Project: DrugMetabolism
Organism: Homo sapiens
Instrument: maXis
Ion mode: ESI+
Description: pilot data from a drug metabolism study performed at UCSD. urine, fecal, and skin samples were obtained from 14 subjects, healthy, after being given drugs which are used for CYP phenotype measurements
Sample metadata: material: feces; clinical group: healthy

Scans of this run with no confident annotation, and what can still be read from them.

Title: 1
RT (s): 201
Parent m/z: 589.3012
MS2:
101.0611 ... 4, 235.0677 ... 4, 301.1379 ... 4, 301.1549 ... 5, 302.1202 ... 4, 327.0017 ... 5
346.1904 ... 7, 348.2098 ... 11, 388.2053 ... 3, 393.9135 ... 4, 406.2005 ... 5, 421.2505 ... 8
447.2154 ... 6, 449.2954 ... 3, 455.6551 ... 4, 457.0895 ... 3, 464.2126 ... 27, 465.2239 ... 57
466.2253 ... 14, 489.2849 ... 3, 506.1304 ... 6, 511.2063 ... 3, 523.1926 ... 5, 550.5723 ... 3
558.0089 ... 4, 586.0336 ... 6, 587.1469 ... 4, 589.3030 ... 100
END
Ion formula probably C33H41N4O6+. A better scan would help confirm this.
Ranked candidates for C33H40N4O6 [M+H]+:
- C=CC1=C(C)C(CC2=NC(=Cc3[nH]c(CC4NC(=O)C(C)=C4CC)c(C)c3CCC(=O)O)C(CCC(=O)O)=C2C)NC1=O: 23%
- CCC1=C(C)C(C=c2[nH]c(=Cc3[nH]c(CC4NC(=O)C(C)=C4CC)c(C)c3CCC(=O)O)c(CCC(=O)O)c2C)=NC1=O: 6%
- CCC1=C(C)C(=O)N=C1C=c1[nH]c(=Cc2[nH]c(CC3NC(=O)C(CC)=C3C)c(C)c2CCC(=O)O)c(CCC(=O)O)c1C: 5%
- none of these: 66%
Annotated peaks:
- m/z 235.0677 C6H11N4O6+
- m/z 301.1379 C13H21N2O6+
- m/z 346.1904 C22H24N3O+
- m/z 348.2098 C15H30N3O6+
- m/z 406.2005 C25H28NO4+
- m/z 447.2154 C28H31O5+
- m/z 449.2954 C32H37N2+
- m/z 464.2126 C26H30N3O5+
- m/z 465.2239 C28H33O6+
- m/z 489.2849 C29H37N4O3+
- m/z 589.3030 C33H41N4O6+ (precursor)

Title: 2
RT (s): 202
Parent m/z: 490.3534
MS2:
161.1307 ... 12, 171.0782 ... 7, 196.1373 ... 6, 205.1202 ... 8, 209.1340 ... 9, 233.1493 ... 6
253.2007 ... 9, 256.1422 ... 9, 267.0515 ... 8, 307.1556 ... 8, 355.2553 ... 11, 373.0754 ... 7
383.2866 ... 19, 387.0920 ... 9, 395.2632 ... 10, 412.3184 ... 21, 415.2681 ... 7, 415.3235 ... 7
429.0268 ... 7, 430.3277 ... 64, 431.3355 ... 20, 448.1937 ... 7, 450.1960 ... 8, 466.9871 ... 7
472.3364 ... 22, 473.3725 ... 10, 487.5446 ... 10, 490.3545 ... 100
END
Ion formula probably C29H48NO5+.
Annotated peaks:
- m/z 161.1307 C12H17+
- m/z 171.0782 C12H11O+
- m/z 205.1202 C13H17O2+
- m/z 307.1556 C17H23O5+
- m/z 412.3184 C27H42NO2+ (C2H6O3 lost)
- m/z 430.3277 C27H44NO3+ (C2H4O2 lost)
- m/z 472.3364 C29H46NO4+ (H2O lost)
- m/z 490.3545 C29H48NO5+ (precursor)

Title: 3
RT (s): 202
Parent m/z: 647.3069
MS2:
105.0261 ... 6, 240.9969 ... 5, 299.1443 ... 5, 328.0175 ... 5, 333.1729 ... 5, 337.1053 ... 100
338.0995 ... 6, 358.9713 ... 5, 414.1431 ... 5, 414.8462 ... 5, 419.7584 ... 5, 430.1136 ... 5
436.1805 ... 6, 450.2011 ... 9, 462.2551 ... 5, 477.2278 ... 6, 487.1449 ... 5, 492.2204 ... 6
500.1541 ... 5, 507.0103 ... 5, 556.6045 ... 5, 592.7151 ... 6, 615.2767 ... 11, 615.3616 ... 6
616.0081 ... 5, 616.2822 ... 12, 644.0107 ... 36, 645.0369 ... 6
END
Ion formula probably C32H48NaO12+. This ion alone may not settle the call.
Annotated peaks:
- m/z 615.2767 C31H44NaO11+ (CH4O lost)
